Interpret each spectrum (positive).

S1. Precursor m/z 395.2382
105.0333:19[C7H5O+] 111.0448:6[C6H7O2+] 116.1042:7 129.0516:7 133.1032:7 137.0591:7[C8H9O2+] 169.1250:7 177.0475:6 177.0909:100[C11H13O2+] 178.0951:10 181.0593:7 183.1307:6 184.1138:7 193.1184:7 199.1548:8 201.1115:6[C10H17O4+] 202.1570:6 203.1873:7 207.1314:6 215.0254:6 251.2979:6 273.1627:16 274.1749:6 277.1078:6 285.1280:6 303.8602:6 304.1271:6 315.1858:6 326.6647:7 338.2685:7 374.1602:6 377.1989:8 377.3165:7 378.2053:7 379.1941:7 393.2132:6
Tentative composition C22H35O6+. This ion alone may not settle the call. RT = 316 s

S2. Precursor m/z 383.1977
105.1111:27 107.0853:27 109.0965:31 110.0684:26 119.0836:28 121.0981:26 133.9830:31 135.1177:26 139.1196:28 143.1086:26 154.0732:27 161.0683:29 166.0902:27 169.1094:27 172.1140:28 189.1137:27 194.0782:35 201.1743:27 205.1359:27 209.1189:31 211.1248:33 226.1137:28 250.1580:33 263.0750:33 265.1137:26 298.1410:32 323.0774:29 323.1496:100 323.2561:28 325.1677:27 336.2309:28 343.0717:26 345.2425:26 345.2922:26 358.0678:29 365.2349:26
Tentative composition C22H32KO3+. This ion alone may not settle the call. RT = 275 s

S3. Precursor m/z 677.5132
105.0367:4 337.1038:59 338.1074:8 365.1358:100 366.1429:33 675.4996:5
Tentative composition C37H70N2NaO7+. RT = 478 s

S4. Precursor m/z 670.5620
142.0902:5 177.1125:9 221.1389:7 283.2628:100[C18H35O2+] 284.2679:32 325.1953:6 365.1360:6 366.1409:5 653.4847:23 654.4861:9 659.4680:7 667.4991:5 667.9848:5
Tentative composition C39H76NO7+. This ion alone may not settle the call. RT = 456 s

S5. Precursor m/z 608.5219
134.0960:4[C9H12N+] 309.2795:100[C20H37O2+] 310.2810:29 311.2948:7[C20H39O2+] 327.1985:6 591.4459:32 592.4539:13 606.4468:7
Tentative composition C37H70NO5+. RT = 465 s

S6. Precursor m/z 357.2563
105.0331:40[C7H5O+] 113.0989:6 117.0680:6[C9H9+] 123.0783:5[C8H11O+] 127.1118:22[C8H15O+] 130.0949:7 133.0654:6[C9H9O+] 139.0701:6 149.1019:7 150.9819:5 156.0961:5 157.0870:11 163.0751:100[C10H11O2+] 179.0583:6[C12H7N2+] 181.1555:5[C12H21O+] 189.0454:5 199.0538:9 213.1142:6 216.0995:6[C13H14NO2+] 217.0768:5 231.1253:6 233.0769:5 239.1348:7 254.1582:6 260.1135:5 269.1367:5 272.1327:5 293.2080:5 301.0249:6 301.1042:7 310.6804:5 334.1562:8 337.2478:10 340.2207:6 347.2013:6 355.1925:7
Tentative composition C22H33N2O2+. RT = 317 s

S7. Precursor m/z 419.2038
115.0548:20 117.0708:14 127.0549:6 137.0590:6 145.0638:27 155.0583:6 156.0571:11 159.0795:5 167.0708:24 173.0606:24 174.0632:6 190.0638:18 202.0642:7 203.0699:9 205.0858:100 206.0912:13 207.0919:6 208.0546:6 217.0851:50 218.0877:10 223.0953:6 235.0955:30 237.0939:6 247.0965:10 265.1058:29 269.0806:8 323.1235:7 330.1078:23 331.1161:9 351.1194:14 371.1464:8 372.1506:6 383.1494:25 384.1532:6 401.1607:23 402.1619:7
Likely metal adduct ion. RT = 179 s

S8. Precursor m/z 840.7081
109.1005:8[C8H13+] 135.0793:4[C9H11O+] 145.1037:4 199.1710:6 227.2010:100[C14H27O2+] 228.2034:25 229.1966:6 242.1879:4[C17H24N+] 243.1759:5 255.2296:8[C16H31O2+] 736.8680:4 837.5490:4 838.6005:5
Tentative composition C53H94NO6+. RT = 548 s

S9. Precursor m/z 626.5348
133.0826:8 177.1154:6 179.1010:4 263.1398:4 281.2454:4[C18H33O2+] 283.2641:100[C18H35O2+] 284.2643:27 285.2678:7 327.2835:5 415.3411:5[C24H47O5+] 472.2938:4 545.4056:5 609.4576:27 610.4645:18 611.4625:8 623.4201:6
Tentative composition C37H72NO6+. RT = 456 s

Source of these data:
Organism: Homo sapiens
Instrument: maXis
Sample metadata: material: skin swab
Data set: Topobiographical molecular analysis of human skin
